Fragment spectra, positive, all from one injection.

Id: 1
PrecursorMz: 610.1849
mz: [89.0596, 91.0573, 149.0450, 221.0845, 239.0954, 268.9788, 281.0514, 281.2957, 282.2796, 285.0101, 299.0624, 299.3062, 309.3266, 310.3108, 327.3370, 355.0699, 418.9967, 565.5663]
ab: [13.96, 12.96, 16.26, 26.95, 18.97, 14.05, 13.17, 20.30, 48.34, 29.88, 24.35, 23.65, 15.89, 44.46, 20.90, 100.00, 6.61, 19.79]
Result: Fragments with one fitting formula: 89.0596 C4H9O2+. Formula: undetermined. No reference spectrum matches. RT 754 s.

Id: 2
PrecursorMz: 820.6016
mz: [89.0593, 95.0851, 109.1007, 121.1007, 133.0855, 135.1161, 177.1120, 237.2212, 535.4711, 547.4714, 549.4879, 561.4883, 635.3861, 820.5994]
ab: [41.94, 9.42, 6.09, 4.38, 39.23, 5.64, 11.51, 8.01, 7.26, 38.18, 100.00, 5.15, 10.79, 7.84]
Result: Best ion formula, uncertain: C40H86NO15+. The call may need more than this one scan. RT 754 s.

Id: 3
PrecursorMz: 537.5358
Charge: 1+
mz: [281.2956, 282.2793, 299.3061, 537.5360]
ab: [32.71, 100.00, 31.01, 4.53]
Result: [M+H]+ of C34H68N2O2; probably N-[2-(hexadecanoylamino)ethyl]hexadecanamide, CCCCCCCCCCCCCCCC(=O)NCCNC(=O)CCCCCCCCCCCCCCC or a near isomer. Class: Fatty Acyls. (p = 0.73). RT 753 s.
Candidates for C34H68N2O2 [M+H]+, with the chance of each: N-[2-(hexadecanoylamino)ethyl]hexadecanamide, CCCCCCCCCCCCCCCC(=O)NCCNC(=O)CCCCCCCCCCCCCCC, p=73%; 2-hexyl-N-[2-(2-hexyldecanoylamino)ethyl]decanamide, CCCCCCCCC(CCCCCC)C(=O)NCCNC(=O)C(CCCCCC)CCCCCCCC, p=4%; none of these, p=23%
Annotated peaks: m/z 281.2956 C18H37N2+; m/z 282.2793 C18H36NO+; m/z 299.3061 C18H39N2O+; m/z 537.5360 C34H69N2O2+ (precursor)

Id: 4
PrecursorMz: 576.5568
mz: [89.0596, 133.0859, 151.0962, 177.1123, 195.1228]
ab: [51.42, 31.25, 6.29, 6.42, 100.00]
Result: C34H74NO5+; most likely C34H70O5 as [M+NH4]+. No structure assigned. (p = 0.87). RT 754 s.
Candidates for C34H70O5 [M+NH4]+, with the chance of each: CCCCCCCCCCCCCCCCCCCCCCCCCCOCCOCCOCCOCCO (in silico), p=17%; CCCCCCCCCCCCCOCCOCCOCCOCCOCCCCCCCCCCCCC, p=7%; none of these, p=76%
Annotated peaks: m/z 151.0962 C6H15O4+; m/z 195.1228 C8H19O5+

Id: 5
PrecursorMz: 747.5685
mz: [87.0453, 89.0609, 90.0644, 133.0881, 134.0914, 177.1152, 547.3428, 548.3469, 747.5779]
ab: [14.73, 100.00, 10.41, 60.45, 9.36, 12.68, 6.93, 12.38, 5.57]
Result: Best ion formula, uncertain: C37H80NO13+. The selected precursor is its M+1 isotope peak. RT 753 s.

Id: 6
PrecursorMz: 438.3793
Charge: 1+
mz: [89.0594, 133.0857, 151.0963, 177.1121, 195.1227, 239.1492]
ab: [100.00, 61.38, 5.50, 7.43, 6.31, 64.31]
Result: C23H52NO6+; most likely C23H48O6 as [M+NH4]+. No structure assigned. Class: Organooxygen compounds. (p = 0.89). RT 754 s.
Candidates for C23H48O6 [M+NH4]+, with the chance of each: 2-[2-[2-[2-(2-tridecoxyethoxy)ethoxy]ethoxy]ethoxy]ethanol, CCCCCCCCCCCCCOCCOCCOCCOCCOCCO, p=20%; CCCCCCCCCCCC(C)OCCOCCOCCOCCOCCO (in silico), p=11%; none of these, p=69%
Annotated peaks: m/z 151.0963 C6H15O4+; m/z 195.1227 C8H19O5+; m/z 239.1492 C10H23O6+ (loss of C13H29N)

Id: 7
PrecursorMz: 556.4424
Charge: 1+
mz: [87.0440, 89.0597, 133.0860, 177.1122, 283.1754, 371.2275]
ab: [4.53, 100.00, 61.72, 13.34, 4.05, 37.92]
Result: [M+NH4]+ of C28H58O9; probably Octaethylene glycol monododecyl ether, CCCCCCCCCCCCOCCOCCOCCOCCOCCOCCOCCOCCO or a near isomer. Class: Organooxygen compounds. (p = 0.71). RT 751 s.
Candidates for C28H58O9 [M+NH4]+, with the chance of each: Octaethylene glycol monododecyl ether, CCCCCCCCCCCCOCCOCCOCCOCCOCCOCCOCCOCCO, p=71%; none of these, p=29%
Annotated peaks: m/z 87.0440 C4H7O2+; m/z 89.0597 C4H9O2+; m/z 133.0860 C6H13O3+; m/z 177.1122 C8H17O4+; m/z 283.1754 C12H27O7+; m/z 371.2275 C16H35O9+ (loss of C12H27N)

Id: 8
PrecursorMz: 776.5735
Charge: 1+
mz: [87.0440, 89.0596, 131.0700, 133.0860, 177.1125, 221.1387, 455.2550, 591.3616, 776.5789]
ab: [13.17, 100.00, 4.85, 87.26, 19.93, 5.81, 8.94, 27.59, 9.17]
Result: Best ion formula, uncertain: C38H82NO14+. Class: Organooxygen compounds. (p = 0.50). RT 753 s.
Candidates for C38H78O14 [M+NH4]+, with the chance of each: CCCCCCCCCCCCOCCOCCOCCOCCOCCOCCOCCOCCOCCOCCOCCOCCOCCO, p=42%; none of these, p=58%
Annotated peaks: m/z 87.0440 C4H7O2+; m/z 89.0596 C4H9O2+; m/z 131.0700 C6H11O3+; m/z 133.0860 C6H13O3+; m/z 177.1125 C8H17O4+; m/z 221.1387 C10H21O5+; m/z 776.5789 C38H82NO14+ (precursor)

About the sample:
Species: Burkholderia
MS platform: Orbitrap ID-X
Sample: method: Orbitrap ID-X LC-MS/MS; medium: 2S4G; extract: butanol
Study: Non-targeted LC-MS/MS of culture extract of heterologous lasso peptide production strains
